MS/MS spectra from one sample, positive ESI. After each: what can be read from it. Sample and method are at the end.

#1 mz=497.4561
55.0550 ... 7 [C4H7+],
57.0342 ... 8 [C3H5O+],
57.0706 ... 42 [C4H9+],
67.0549 ... 6 [C5H7+],
69.0705 ... 20 [C5H9+],
71.0862 ... 36 [C5H11+],
81.0704 ... 13 [C6H9+],
83.0861 ... 23 [C6H11+],
85.1017 ... 25 [C6H13+],
93.0702 ... 3 [C7H9+],
95.0860 ... 16 [C7H11+],
97.0653 ... 5 [C6H9O+],
97.1016 ... 25 [C7H13+],
107.0858 ... 3 [C8H11+],
109.1015 ... 9 [C8H13+],
111.0808 ... 5 [C7H11O+],
111.1170 ... 12 [C8H15+],
115.0755 ... 3 [C6H11O2+],
121.1013 ... 9 [C9H13+],
123.1168 ... 7 [C9H15+],
125.0961 ... 6 [C8H13O+],
125.1325 ... 3 [C9H17+],
129.0911 ... 3 [C7H13O2+],
135.1170 ... 9 [C10H15+],
137.1324 ... 3 [C10H17+],
139.1117 ... 8 [C9H15O+],
149.1326 ... 7 [C11H17+],
153.1271 ... 7 [C10H17O+],
163.1480 ... 6 [C12H19+],
167.1428 ... 5 [C11H19O+],
177.1645 ... 4 [C13H21+],
195.1743 ... 3 [C13H23O+],
387.3953 ... 5,
405.4093 ... 15 [C28H53O+ (loss of C3H8O3)],
479.4455 ... 14 [C31H59O3+ (loss of H2O)],
497.4561 ... 100 [C31H61O4+ precursor]
Call: The ion is C31H61O4+. Eluted at 483 s.

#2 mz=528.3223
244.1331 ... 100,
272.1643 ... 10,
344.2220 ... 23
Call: Candidate ion formulas, none certain: C33H42N3O3+, score 0.58. The first would be C33H41N3O3 as [M+H]+. Assuming C33H42N3O3+: main product ions: 344.2220 C21H30NO3+, 272.1643 C17H22NO2+, 244.1331 C15H18NO2+. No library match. Eluted at 442 s.

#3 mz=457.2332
122.0602 ... 27 [C7H8NO+],
138.0550 ... 5 [C7H8NO2+],
152.1070 ... 8 [C9H14NO+],
160.0757 ... 100 [C10H10NO+],
187.0869 ... 5 [C11H11N2O+],
188.0705 ... 11 [C11H10NO2+],
239.1173 ... 7 [C15H15N2O+],
277.1331 ... 4 [C18H17N2O+],
279.1128 ... 25 [C17H15N2O2+],
281.1283 ... 56 [C17H17N2O2+],
283.1076 ... 8 [C16H15N2O3+],
297.1235 ... 7 [C17H17N2O3+],
299.1390 ... 8 [C17H19N2O3+],
305.1285 ... 13,
307.1071 ... 5,
311.1387 ... 8 [C18H19N2O3+],
311.1744 ... 49,
323.1383 ... 6 [C19H19N2O3+],
333.1232 ... 33,
337.1544 ... 18 [C20H21N2O3+],
339.1329 ... 12,
341.1486 ... 5,
343.1290 ... 4 [C18H19N2O5+],
351.1341 ... 14,
365.1494 ... 40,
381.1805 ... 6 [C22H25N2O4+ (loss of C3H8O2)],
383.1597 ... 24 [C21H23N2O5+ (loss of C4H10O)],
395.1968 ... 5 [C23H27N2O4+ (loss of C2H6O2)],
413.2063 ... 37 [C23H29N2O5+ (loss of C2H4O)],
425.2075 ... 6 [C24H29N2O5+ (loss of CH4O)],
439.2235 ... 6 [C25H31N2O5+ (loss of H2O)],
457.2321 ... 45 [C25H33N2O6+ precursor]
Call: C25H33N2O6+; most likely C25H32N2O6 as [M+H]+. No structure assigned. Eluted at 451 s.

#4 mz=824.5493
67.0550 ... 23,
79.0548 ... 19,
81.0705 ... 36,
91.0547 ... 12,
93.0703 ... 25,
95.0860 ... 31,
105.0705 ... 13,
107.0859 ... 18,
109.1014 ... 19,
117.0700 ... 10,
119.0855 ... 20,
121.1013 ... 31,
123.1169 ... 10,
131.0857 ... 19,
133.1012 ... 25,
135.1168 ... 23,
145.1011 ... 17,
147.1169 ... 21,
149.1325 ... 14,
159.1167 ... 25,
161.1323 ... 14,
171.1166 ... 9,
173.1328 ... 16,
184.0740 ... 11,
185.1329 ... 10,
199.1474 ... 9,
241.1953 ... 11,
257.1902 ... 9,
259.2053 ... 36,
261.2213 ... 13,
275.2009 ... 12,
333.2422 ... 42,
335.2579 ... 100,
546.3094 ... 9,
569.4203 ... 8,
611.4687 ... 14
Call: Small ions: 173.1328 C13H17+, 171.1166 C13H15+, 161.1323 C12H17+, 159.1167 C12H15+, 149.1325 C11H17+, 147.1169 C11H15+, 145.1011 C11H13+, 135.1168 C10H15+, 133.1012 C10H13+, 131.0857 C10H11+, 123.1169 C9H15+, 121.1013 C9H13+, 119.0855 C9H11+, 117.0700 C9H9+, 109.1014 C8H13+, 107.0859 C8H11+, 95.0860 C7H11+, 93.0703 C7H9+, 91.0547 C7H7+. No confident formula. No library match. Eluted at 503 s.

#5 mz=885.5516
547.2336 ... 100 [C33H31N4O4+],
579.2592 ... 13 [C34H35N4O5+],
606.2465 ... 25 [C35H34N4O6+•],
607.2545 ... 97 [C35H35N4O6+],
857.5581 ... 6 [C54H73N4O5+ (loss of CO)],
885.5494 ... 14 [C55H73N4O6+ precursor]
Call: [M+H]+ of C55H72N4O6; a weak lead is Pheophytin-b, C=Cc1c(C)c2cc3nc(c4c5[nH]c(cc6nc(cc1[nH]2)C(C=O)=C6CC)c(C)c5C(=O)C4C(=O)OC)C(CCC(=O)OCC=C(C)CCCC(C)CCCC(C)CCCC(C)C)C3C or something close to it. Likely class: Tetrapyrroles and derivatives. Eluted at 493 s.
Candidates for C55H72N4O6 [M+H]+, with the chance of each: Pheophytin-b, C=Cc1c(C)c2cc3nc(c4c5[nH]c(cc6nc(cc1[nH]2)C(C=O)=C6CC)c(C)c5C(=O)C4C(=O)OC)C(CCC(=O)OCC=C(C)CCCC(C)CCCC(C)CCCC(C)C)C3C (0.67); something else (0.33)

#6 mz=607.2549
439.2038 ... 1,
495.2655 ... 3 [C32H35N2O3+],
519.2382 ... 6 [C32H31N4O3+ (loss of C3H4O3)],
547.2341 ... 25 [C33H31N4O4+ (loss of C2H4O2)],
551.3310 ... 1,
579.2598 ... 14 [C34H35N4O5+ (loss of CO)],
607.2548 ... 100 [C35H35N4O6+ precursor]
Call: C35H35N4O6+; most likely C35H34N4O6 as [M+H]+. No structure assigned. Eluted at 482 s.
Candidates for C35H34N4O6 [M+H]+, with the chance of each: C=Cc1c(C)c2cc3nc(cc4[nH]c(cc5nc(cc1[nH]2)C(C)=C5CCC(=O)O)c(C)c4C=CC(=O)O)C(CCC(=O)O)=C3C (0.45); something else (0.55)

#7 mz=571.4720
55.0550 ... 19 [C4H7+],
57.0707 ... 17 [C4H9+],
67.0549 ... 20 [C5H7+],
69.0706 ... 37 [C5H9+],
71.0862 ... 12 [C5H11+],
79.0548 ... 18 [C6H7+],
81.0704 ... 26 [C6H9+],
83.0861 ... 45 [C6H11+],
85.1018 ... 7 [C6H13+],
91.0546 ... 7 [C7H7+],
93.0704 ... 27 [C7H9+],
95.0860 ... 26 [C7H11+],
97.1016 ... 43 [C7H13+],
105.0703 ... 7 [C8H9+],
107.0859 ... 17 [C8H11+],
109.1015 ... 13 [C8H13+],
111.1171 ... 19 [C8H15+],
119.0856 ... 9 [C9H11+],
121.1013 ... 28 [C9H13+],
123.1169 ... 5 [C9H15+],
125.1328 ... 4 [C9H17+],
131.0854 ... 7 [C10H11+],
133.1013 ... 10 [C10H13+],
135.1169 ... 19 [C10H15+],
145.1012 ... 6 [C11H13+],
147.1166 ... 5 [C11H15+],
149.1324 ... 7 [C11H17+],
159.1172 ... 5 [C12H15+],
161.1323 ... 5 [C12H17+],
173.1323 ... 5 [C13H17+],
175.1486 ... 3 [C13H19+],
187.1485 ... 3 [C14H19+],
243.2104 ... 2 [C18H27+],
261.2213 ... 9 [C18H29O+],
317.2474 ... 2 [C21H33O2+],
571.4724 ... 100 [C37H63O4+ precursor]
Call: Best ion formula, uncertain: C37H63O4+. Eluted at 506 s.

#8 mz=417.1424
167.0704 ... 5 [C9H11O3+],
301.0942 ... 6 [C17H14N2NaO2+],
313.1302 ... 3,
341.1252 ... 8 [C19H19NO5+•],
355.1409 ... 5 [C21H20N2NaO2+ (loss of CH2O3)],
373.1520 ... 60 [C21H22N2NaO3+ (loss of CO2)],
385.1162 ... 4 [C21H18N2NaO4+ (loss of CH4O)],
417.1421 ... 100 [C22H22N2NaO5+ precursor]
Call: Best ion formula, uncertain: C22H22N2NaO5+. Eluted at 417 s.

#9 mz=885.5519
547.2338 ... 100 [C33H31N4O4+],
579.2600 ... 13 [C34H35N4O5+],
606.2468 ... 25 [C35H34N4O6+•],
607.2548 ... 100 [C35H35N4O6+],
857.5608 ... 6,
885.5518 ... 13 [C55H73N4O6+ precursor]
Call: [M+H]+ of C55H72N4O6; a weak lead is Pheophytin-b, C=Cc1c(C)c2cc3nc(c4c5[nH]c(cc6nc(cc1[nH]2)C(C=O)=C6CC)c(C)c5C(=O)C4C(=O)OC)C(CCC(=O)OCC=C(C)CCCC(C)CCCC(C)CCCC(C)C)C3C or something close to it. Eluted at 457 s.
Candidates for C55H72N4O6 [M+H]+, with the chance of each: Pheophytin-b, C=Cc1c(C)c2cc3nc(c4c5[nH]c(cc6nc(cc1[nH]2)C(C=O)=C6CC)c(C)c5C(=O)C4C(=O)OC)C(CCC(=O)OCC=C(C)CCCC(C)CCCC(C)CCCC(C)C)C3C (0.67); something else (0.33)

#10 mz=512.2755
70.0658 ... 6 [C4H8N+],
71.0498 ... 10 [C4H7O+],
102.0553 ... 5 [C4H8NO2+],
116.0708 ... 37 [C5H10NO2+],
127.1119 ... 12 [C8H15O+],
144.0808 ... 20 [C10H10N+],
223.1229 ... 12 [C15H15N2+],
271.1071 ... 22 [C15H15N2O3+],
279.1128 ... 4 [C17H15N2O2+],
296.1737 ... 5,
323.2009 ... 5 [C22H27O2+],
397.2121 ... 50 [C23H29N2O4+],
408.2653 ... 5 [C25H34N3O2+],
410.2075 ... 7 [C23H28N3O4+],
438.2021 ... 100 [C24H28N3O5+ (loss of C4H10O)],
439.2467 ... 4,
453.2633 ... 10,
512.2762 ... 62 [C28H38N3O6+ precursor]
Call: Best ion formula, uncertain: C28H38N3O6+. Eluted at 464 s.

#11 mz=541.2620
57.0707 ... 24 [C4H9+],
103.0758 ... 6 [C5H11O2+],
159.1380 ... 17 [C9H19O2+],
205.0472 ... 20 [C9H10NaO4+],
207.0982 ... 1,
209.0786 ... 2 [C9H14NaO4+],
235.0938 ... 2 [C11H16NaO4+],
247.0946 ... 2 [C12H16NaO4+],
255.0839 ... 8 [C10H16NaO6+],
305.1359 ... 11 [C15H22NaO5+],
309.1671 ... 20 [C15H26NaO5+],
379.2091 ... 9 [C19H32NaO6+],
467.1885 ... 3 [C21H32NaO10+ (loss of C4H10O)],
541.2618 ... 100 [C25H42NaO11+ precursor]
Call: [M+Na]+ of C25H42O11; a weak lead is C=CC1C(OC2OC(CO)C(O)C(O)C2O)OC=C(C(=O)OC)C1CC(OCCCC)OCCCC or something close to it. Likely class: Prenol lipids. Eluted at 436 s.
Candidates for C25H42O11 [M+Na]+, with the chance of each: C=CC1C(OC2OC(CO)C(O)C(O)C2O)OC=C(C(=O)OC)C1CC(OCCCC)OCCCC (0.68); CCCCCCCCOC1CC2C(C(=O)OC)=COC(OC3OC(CO)C(O)C(O)C3O)C2C(C)O1 (0.03); something else (0.29)

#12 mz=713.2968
281.1284 ... 24 [C17H17N2O2+],
401.1496 ... 24 [C24H21N2O4+],
433.1757 ... 100 [C25H25N2O5+],
681.2648 ... 5,
713.2966 ... 82 [C42H41N4O7+ precursor]
Call: Best ion formula, uncertain: C42H41N4O7+. Eluted at 428 s.

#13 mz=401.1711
135.0443 ... 18 [C8H7O2+],
144.0807 ... 28 [C10H10N+],
156.0812 ... 10 [C11H10N+],
163.0389 ... 24 [C9H7O3+],
167.0705 ... 5 [C9H11O3+],
168.0811 ... 9 [C12H10N+],
169.0499 ... 14 [C8H9O4+],
169.0885 ... 30 [C12H11N+•],
170.0972 ... 12 [C12H12N+],
171.0923 ... 6,
189.1025 ... 17 [C11H13N2O+],
195.0660 ... 18 [C10H11O4+],
199.0862 ... 34 [C12H11N2O+],
201.1029 ... 8 [C12H13N2O+],
213.1022 ... 6 [C13H13N2O+],
214.1101 ... 13 [C13H14N2O+•],
215.1189 ... 11 [C13H15N2O+],
236.1078 ... 7 [C16H14NO+],
260.1082 ... 11,
266.1180 ... 8 [C17H16NO2+],
278.1181 ... 9 [C18H16NO2+],
280.0965 ... 7 [C17H14NO3+],
288.1017 ... 100 [C19H14NO2+],
305.1289 ... 10 [C19H17N2O2+ (loss of C2H8O4)],
306.1130 ... 42 [C19H16NO3+ (loss of C2H9NO3)],
309.1245 ... 18 [C18H17N2O3+ (loss of C3H8O3)],
312.1231 ... 7 [C18H18NO4+ (loss of C3H7NO2)],
320.1292 ... 13 [C20H18NO3+ (loss of CH7NO3)],
323.1385 ... 22 [C19H19N2O3+ (loss of C2H6O3)],
324.1237 ... 16 [C19H18NO4+ (loss of C2H7NO2)],
333.1232 ... 50 [C20H17N2O3+ (loss of CH8O3)],
337.1566 ... 5,
338.1391 ... 28 [C20H20NO4+ (loss of CH5NO2)],
351.1343 ... 45 [C20H19N2O4+ (loss of CH6O2)],
365.1486 ... 33,
383.1587 ... 36
Call: Best ion formula, uncertain: C21H25N2O6+. Eluted at 417 s.

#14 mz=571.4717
55.0550 ... 16 [C4H7+],
57.0707 ... 16 [C4H9+],
67.0549 ... 21 [C5H7+],
69.0706 ... 34 [C5H9+],
71.0862 ... 12 [C5H11+],
79.0549 ... 17 [C6H7+],
81.0704 ... 24 [C6H9+],
83.0861 ... 40 [C6H11+],
85.1017 ... 7 [C6H13+],
91.0547 ... 6 [C7H7+],
93.0703 ... 24 [C7H9+],
95.0860 ... 23 [C7H11+],
97.1016 ... 39 [C7H13+],
105.0704 ... 8 [C8H9+],
107.0859 ... 17 [C8H11+],
109.1015 ... 14 [C8H13+],
111.1171 ... 17 [C8H15+],
117.0700 ... 4 [C9H9+],
119.0857 ... 9 [C9H11+],
121.1013 ... 27 [C9H13+],
123.1171 ... 4 [C9H15+],
125.1327 ... 4 [C9H17+],
131.0857 ... 6 [C10H11+],
133.1014 ... 8 [C10H13+],
135.1169 ... 16 [C10H15+],
145.1015 ... 5 [C11H13+],
147.1167 ... 7 [C11H15+],
149.1328 ... 6 [C11H17+],
159.1169 ... 4 [C12H15+],
161.1325 ... 6 [C12H17+],
163.1484 ... 2 [C12H19+],
173.1320 ... 4 [C13H17+],
175.1484 ... 3 [C13H19+],
261.2209 ... 9 [C18H29O+],
317.2479 ... 2 [C21H33O2+],
571.4721 ... 100 [C37H63O4+ precursor]
Call: Best ion formula, uncertain: C37H63O4+. Eluted at 456 s.

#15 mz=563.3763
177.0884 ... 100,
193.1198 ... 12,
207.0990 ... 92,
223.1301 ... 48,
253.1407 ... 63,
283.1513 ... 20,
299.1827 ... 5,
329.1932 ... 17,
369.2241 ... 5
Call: Candidate ion formulas, none certain: C27H56NaO10+, score 0.63. The first would be C27H56O10 as [M+Na]+. Assuming C27H56NaO10+: fragments: 329.1932 C15H30NaO6+, 299.1827 C14H28NaO5+. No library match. Eluted at 506 s.

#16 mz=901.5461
529.2247 ... 8 [C33H29N4O3+],
545.2183 ... 47 [C33H29N4O4+],
563.2281 ... 23 [C33H31N4O5+],
573.2128 ... 18 [C34H29N4O5+],
595.2539 ... 5 [C34H35N4O6+],
605.2390 ... 100 [C35H33N4O6+],
622.2396 ... 12,
623.2493 ... 61 [C35H35N4O7+],
873.5512 ... 4 [C54H73N4O6+ (loss of CO)],
901.5461 ... 10 [C55H73N4O7+ precursor]
Call: Best ion formula, uncertain: C55H73N4O7+. Eluted at 486 s.
Candidates for C55H72N4O7 [M+H]+, with the chance of each: C=Cc1c(C)c2cc3nc(c4c5[nH]c(cc6nc(cc1[nH]2)C(C=O)=C6CC)c(C)c5C(=O)C4(O)C(=O)OC)C(CCC(=O)OCC=C(C)CCCC(C)CCCC(C)CCCC(C)C)C3C (0.43); something else (0.57)

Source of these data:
Species: Phyla scaberrima
Acquired on: Orbitrap Fusion
Study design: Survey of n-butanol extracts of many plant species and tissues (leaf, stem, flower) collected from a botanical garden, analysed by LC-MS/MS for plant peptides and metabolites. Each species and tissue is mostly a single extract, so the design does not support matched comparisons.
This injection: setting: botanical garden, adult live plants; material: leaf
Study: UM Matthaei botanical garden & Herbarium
Keywords: Plant peptides
Repository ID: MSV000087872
